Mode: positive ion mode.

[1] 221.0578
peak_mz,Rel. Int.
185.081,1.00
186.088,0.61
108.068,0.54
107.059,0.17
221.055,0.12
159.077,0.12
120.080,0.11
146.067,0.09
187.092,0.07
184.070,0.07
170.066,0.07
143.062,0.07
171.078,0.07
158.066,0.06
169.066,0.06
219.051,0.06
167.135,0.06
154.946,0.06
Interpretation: Ion C10H10ClN4+, likely [M+H]+ of C10H9ClN4; structure open. This scan alone may not settle the call. Retention 32 s.
Annotated peaks: 185.081: C10H9N4+ loss of HCl; 120.080: C8H10N+; 107.059: C6H7N2+

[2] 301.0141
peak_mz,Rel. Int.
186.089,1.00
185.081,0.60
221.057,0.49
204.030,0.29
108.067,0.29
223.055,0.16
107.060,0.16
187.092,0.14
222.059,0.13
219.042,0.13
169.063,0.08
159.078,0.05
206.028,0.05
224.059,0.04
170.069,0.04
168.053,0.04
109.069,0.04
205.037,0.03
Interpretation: Precursor loses SO3 to 221.057. Ranked ion formulas (unconfirmed): C10H10ClN4O3S+ (score 0.11, explains 73%). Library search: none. Retention 37 s.

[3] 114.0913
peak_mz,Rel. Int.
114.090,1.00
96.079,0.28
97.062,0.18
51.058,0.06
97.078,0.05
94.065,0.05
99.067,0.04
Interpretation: Ion formula C6H12NO+; adduct and structure open. This scan alone may not settle the call. Retention 56 s.

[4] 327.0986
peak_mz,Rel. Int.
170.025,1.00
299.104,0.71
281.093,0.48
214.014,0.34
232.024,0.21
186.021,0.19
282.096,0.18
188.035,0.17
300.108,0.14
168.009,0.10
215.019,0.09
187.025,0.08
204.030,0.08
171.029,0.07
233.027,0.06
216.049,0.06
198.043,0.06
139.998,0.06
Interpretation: Precursor loses CO to 299.104, CH2O2 to 281.093. No formula scored well. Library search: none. Retention 59 s.

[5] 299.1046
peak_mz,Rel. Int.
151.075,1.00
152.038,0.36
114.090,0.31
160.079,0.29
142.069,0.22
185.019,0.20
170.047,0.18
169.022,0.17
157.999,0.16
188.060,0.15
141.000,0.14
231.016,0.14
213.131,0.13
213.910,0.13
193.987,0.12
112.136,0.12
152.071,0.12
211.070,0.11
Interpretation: Ranked ion formulas (unconfirmed): C13H19N2O4S+ (score 0.23, explains 66%). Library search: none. Retention 69 s.

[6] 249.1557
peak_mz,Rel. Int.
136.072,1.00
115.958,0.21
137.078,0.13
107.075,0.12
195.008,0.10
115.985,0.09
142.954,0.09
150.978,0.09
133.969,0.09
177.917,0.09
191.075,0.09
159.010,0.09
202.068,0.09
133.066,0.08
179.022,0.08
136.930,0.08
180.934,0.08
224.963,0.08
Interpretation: Ion formula probably C12H22N2NaO2+. This ion alone may not settle the call. Retention 101 s.
Annotated peaks: 136.072: C6H11NNaO+

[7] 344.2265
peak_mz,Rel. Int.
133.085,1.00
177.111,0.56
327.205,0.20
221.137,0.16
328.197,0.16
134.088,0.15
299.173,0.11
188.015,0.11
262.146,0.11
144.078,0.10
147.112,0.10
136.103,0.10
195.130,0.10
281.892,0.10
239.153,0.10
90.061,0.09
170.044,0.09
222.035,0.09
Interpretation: [M+NH4]+ of C14H30O8; best candidate, uncertain: heptaethylene glycol, OCCOCCOCCOCCOCCOCCOCCO. Retention 140 s.
Chance of each structure for C14H30O8 [M+NH4]+: 0.51 heptaethylene glycol, OCCOCCOCCOCCOCCOCCOCCO; 0.49 not listed
Annotated peaks: 328.197: C13H30NO8+ loss of CH4; 177.111: C8H17O4+; 133.085: C6H13O3+

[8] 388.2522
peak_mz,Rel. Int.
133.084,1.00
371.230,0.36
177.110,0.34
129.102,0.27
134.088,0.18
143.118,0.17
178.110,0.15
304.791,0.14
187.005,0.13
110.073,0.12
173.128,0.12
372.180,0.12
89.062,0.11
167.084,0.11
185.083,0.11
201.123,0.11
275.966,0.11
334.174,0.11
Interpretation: Likely Octaethylene glycol, OCCOCCOCCOCCOCCOCCOCCOCCO (C16H34O9, [M+NH4]+). Some main peaks are unassigned, so the spectrum may be mixed. Retention 143 s.

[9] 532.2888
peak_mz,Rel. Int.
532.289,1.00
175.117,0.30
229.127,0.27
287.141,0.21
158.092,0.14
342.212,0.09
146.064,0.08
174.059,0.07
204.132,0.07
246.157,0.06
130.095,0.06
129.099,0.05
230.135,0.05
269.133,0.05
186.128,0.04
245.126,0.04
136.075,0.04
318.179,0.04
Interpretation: Ion formula probably C22H42N7O6S+. Retention 148 s.
Annotated peaks: 532.289: C22H42N7O6S+ precursor; 342.212: C15H28N5O4+; 318.179: C17H24N3O3+; 245.126: C14H17N2O2+; 230.135: C7H16N7O2+; 229.127: C9H17N4O3+; 186.128: C13H16N+; 175.117: C6H15N4O2+; 174.059: C7H12NO2S+; 158.092: C6H12N3O2+; 146.064: C6H12NOS+; 136.075: C8H10NO+

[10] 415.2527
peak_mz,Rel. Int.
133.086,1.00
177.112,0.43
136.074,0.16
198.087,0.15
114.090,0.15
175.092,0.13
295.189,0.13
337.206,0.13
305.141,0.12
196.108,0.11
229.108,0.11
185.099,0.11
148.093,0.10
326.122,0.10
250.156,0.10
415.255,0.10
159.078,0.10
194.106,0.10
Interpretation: Likely Nonaethylene glycol, OCCOCCOCCOCCOCCOCCOCCOCCOCCO (C18H38O10, [M+H]+). This scan alone may not settle the call. Retention 150 s.
Chance of each structure for C18H38O10 [M+H]+: 0.76 Nonaethylene glycol, OCCOCCOCCOCCOCCOCCOCCOCCOCCO; 0.03 COCOCOCCCOCOCCCOCOCCCOCCOCCO; 0.21 not listed
Annotated peaks: 415.255: C18H39O10+ precursor; 295.189: C17H27O4+; 177.112: C8H17O4+; 133.086: C6H13O3+

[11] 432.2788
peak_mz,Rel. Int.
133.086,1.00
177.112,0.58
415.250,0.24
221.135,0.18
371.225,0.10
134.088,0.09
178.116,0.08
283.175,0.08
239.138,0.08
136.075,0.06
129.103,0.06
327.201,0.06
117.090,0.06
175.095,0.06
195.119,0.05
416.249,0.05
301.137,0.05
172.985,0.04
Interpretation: Likely Nonaethylene glycol, OCCOCCOCCOCCOCCOCCOCCOCCOCCO or a close isomer (C18H38O10, [M+NH4]+). Retention 150 s.
Chance of each structure for C18H38O10 [M+NH4]+: 0.42 Nonaethylene glycol, OCCOCCOCCOCCOCCOCCOCCOCCOCCO; 0.58 not listed
Annotated peaks: 416.249: C17H38NO10+ loss of CH4; 415.250: C18H39O10+ loss of NH3; 371.225: C16H35O9+ loss of C2H7NO; 327.201: C14H31O8+; 283.175: C12H27O7+; 177.112: C8H17O4+; 175.095: C8H15O4+; 133.086: C6H13O3+; 117.090: C6H13O2+

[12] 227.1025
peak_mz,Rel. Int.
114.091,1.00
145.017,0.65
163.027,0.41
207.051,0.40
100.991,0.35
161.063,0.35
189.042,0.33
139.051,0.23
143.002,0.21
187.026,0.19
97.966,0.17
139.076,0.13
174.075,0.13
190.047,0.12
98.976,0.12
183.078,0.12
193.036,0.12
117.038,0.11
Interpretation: Ion formula probably C10H15N2O4+. Some main peaks are unassigned, so the spectrum may be mixed. Retention 150 s.

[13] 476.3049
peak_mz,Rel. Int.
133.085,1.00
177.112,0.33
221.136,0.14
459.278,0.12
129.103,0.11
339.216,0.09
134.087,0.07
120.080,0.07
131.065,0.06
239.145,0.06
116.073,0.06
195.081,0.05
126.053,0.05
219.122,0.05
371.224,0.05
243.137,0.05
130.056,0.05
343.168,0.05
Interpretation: Likely decaethylene glycol, OCCOCCOCCOCCOCCOCCOCCOCCOCCOCCO or a close isomer (C20H42O11, [M+NH4]+). Retention 153 s.
Chance of each structure for C20H42O11 [M+NH4]+: 0.40 decaethylene glycol, OCCOCCOCCOCCOCCOCCOCCOCCOCCOCCO; 0.60 not listed
Annotated peaks: 459.278: C20H43O11+ loss of NH3; 371.224: C16H35O9+; 243.137: C16H19O2+; 221.136: C10H21O5+; 219.122: C10H19O5+; 195.081: C14H11O+; 177.112: C8H17O4+; 133.085: C6H13O3+

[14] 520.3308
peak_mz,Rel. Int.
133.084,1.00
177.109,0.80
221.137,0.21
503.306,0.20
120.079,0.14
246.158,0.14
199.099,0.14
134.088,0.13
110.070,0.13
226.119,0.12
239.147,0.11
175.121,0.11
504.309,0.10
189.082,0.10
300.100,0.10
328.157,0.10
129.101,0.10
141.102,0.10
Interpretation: [M+NH4]+ of C22H46O12; a weak lead is undecaethylene glycol, OCCOCCOCCOCCOCCOCCOCCOCCOCCOCCOCCO or something close to it. This scan alone may not settle the call. Retention 156 s.
Chance of each structure for C22H46O12 [M+NH4]+: 0.28 undecaethylene glycol, OCCOCCOCCOCCOCCOCCOCCOCCOCCOCCOCCO; 0.72 not listed
Annotated peaks: 503.306: C22H47O12+ loss of NH3; 239.147: C10H23O6+; 221.137: C10H21O5+; 133.084: C6H13O3+

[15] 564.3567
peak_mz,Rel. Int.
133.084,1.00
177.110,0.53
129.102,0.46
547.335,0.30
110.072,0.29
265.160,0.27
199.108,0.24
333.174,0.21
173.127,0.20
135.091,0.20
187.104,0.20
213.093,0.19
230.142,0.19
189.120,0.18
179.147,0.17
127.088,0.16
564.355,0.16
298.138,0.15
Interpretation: Ion formula C24H54NO13+; adduct and structure open. This scan alone may not settle the call. Retention 158 s.

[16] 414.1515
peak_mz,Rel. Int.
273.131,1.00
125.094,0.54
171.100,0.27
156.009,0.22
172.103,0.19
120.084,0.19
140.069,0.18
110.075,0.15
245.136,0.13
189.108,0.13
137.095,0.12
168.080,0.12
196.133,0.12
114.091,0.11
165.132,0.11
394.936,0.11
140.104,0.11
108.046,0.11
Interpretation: Precursor loses C2H8NO4P to 273.131. No formula scored well. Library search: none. Retention 162 s.

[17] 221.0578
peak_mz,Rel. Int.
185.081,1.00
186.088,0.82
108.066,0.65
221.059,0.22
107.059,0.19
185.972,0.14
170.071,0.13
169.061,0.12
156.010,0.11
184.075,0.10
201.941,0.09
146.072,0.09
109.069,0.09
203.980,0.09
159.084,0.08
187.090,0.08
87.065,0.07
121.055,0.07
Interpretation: Ion formula probably C10H10ClN4+. Retention 166 s.
Annotated peaks: 221.059: C10H10ClN4+ precursor; 185.081: C10H9N4+ loss of HCl; 170.071: C10H8N3+ loss of H2ClN; 107.059: C6H7N2+

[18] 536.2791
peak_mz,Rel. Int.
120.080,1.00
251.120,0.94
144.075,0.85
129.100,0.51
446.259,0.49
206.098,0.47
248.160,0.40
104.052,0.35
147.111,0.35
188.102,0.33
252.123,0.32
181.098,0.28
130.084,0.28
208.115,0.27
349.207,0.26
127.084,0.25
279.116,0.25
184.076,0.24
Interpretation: Low-mass fragments fit 147.111 C6H15N2O2+, 144.075 C5H10N3O2+, 120.080 C8H10N+. No formula scored well. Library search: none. Retention 170 s.

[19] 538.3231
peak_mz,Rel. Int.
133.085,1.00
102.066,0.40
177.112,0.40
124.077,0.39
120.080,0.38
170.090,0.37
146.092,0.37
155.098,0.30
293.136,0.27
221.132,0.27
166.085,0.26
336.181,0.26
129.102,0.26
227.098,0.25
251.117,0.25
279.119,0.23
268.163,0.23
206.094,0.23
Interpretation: Low-mass fragments fit 129.102 C6H13N2O+. No formula scored well. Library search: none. Retention 172 s.

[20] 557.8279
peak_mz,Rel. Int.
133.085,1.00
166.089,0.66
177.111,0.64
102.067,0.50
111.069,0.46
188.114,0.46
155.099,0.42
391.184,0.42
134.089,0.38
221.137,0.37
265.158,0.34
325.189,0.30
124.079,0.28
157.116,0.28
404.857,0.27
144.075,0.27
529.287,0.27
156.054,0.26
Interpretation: Low-mass fragments fit 144.075 C5H10N3O2+. No formula scored well. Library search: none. Retention 172 s.

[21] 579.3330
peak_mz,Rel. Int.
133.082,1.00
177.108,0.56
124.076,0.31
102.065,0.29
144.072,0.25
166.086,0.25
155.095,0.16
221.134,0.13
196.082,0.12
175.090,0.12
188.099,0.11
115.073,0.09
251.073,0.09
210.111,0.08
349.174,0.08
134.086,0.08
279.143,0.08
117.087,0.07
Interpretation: Low-mass fragments fit 124.076 C7H10NO+, 102.065 C3H8N3O+. No formula scored well. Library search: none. Retention 181 s.

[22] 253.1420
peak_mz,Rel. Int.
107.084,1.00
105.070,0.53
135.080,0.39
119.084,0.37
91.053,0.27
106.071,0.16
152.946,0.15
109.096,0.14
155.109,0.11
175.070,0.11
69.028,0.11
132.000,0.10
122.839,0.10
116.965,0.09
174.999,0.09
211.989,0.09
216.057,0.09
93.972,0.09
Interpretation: Ion formula probably C14H21O4+. Retention 191 s.
Annotated peaks: 135.080: C9H11O+; 119.084: C9H11+; 107.084: C8H11+; 105.070: C8H9+; 91.053: C7H7+

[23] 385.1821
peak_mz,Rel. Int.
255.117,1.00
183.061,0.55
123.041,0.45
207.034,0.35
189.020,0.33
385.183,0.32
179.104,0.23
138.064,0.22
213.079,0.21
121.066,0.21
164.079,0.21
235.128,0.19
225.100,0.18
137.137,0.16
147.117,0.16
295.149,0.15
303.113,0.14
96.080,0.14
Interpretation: Ion formula probably C19H29O8+. This scan alone may not settle the call. Some main peaks are unassigned, so the spectrum may be mixed. Retention 212 s.

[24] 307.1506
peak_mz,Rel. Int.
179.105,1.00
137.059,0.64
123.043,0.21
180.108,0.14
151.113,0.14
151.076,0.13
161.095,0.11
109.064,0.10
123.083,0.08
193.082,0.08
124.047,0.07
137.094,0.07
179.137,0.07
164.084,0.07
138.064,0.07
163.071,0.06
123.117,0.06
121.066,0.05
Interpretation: Ion formula probably C17H23O5+. This scan alone may not settle the call. Retention 214 s.
Annotated peaks: 179.105: C11H15O2+; 161.095: C11H13O+; 151.076: C9H11O2+; 137.094: C9H13O+; 137.059: C8H9O2+; 123.117: C9H15+; 123.043: C7H7O2+; 109.064: C7H9O+

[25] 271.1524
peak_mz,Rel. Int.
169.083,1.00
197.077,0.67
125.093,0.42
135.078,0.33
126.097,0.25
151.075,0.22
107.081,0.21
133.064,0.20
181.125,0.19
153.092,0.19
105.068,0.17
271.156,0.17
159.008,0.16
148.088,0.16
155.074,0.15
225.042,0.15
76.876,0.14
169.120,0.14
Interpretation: Ion formula probably C14H23O5+. This scan alone may not settle the call. Some main peaks are unassigned, so the spectrum may be mixed. Retention 216 s.

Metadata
Organism or sample type: Homo sapiens
Acquired on: maXis
Sample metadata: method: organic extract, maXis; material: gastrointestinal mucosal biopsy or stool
Title: Human dataset
